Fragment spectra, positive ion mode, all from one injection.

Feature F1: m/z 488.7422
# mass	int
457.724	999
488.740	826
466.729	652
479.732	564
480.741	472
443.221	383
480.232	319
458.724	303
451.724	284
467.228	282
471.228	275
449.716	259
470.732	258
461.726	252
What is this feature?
Precursor loses H2O to 470.732. No formula scored well. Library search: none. Retention 5.1 min.

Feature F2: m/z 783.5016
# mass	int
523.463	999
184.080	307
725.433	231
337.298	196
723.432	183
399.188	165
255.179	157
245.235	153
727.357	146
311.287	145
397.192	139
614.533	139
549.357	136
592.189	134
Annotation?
Probably PI 30:0, C39H75O13P, as [M+H]+. Retention 8.9 min.

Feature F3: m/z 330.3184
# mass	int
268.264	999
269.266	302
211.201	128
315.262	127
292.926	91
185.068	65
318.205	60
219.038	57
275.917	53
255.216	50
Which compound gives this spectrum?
C19H41N2O2+; most likely C19H40N2O2 as [M+H]+. No structure assigned. What was isolated is the M+1 isotope of that ion. Confidence 0.83. Retention 6.3 min.

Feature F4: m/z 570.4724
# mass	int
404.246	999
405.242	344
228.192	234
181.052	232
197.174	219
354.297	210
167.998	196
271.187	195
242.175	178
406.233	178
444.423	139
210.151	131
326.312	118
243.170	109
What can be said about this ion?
Ion formula probably C33H64NO6+. Another ion of the same compound would help confirm this. Much of the strong signal is not assigned to this ion. Retention 10.7 min.

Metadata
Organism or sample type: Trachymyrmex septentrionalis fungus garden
Mass spectrometer: maXis
Extract: dichloromethane/methanol
Material: fungus garden
Method: C18 reversed phase, ESI, maXis Q-TOF
Project: NSF T septentrionalis Fungus Gardens Extracts 01
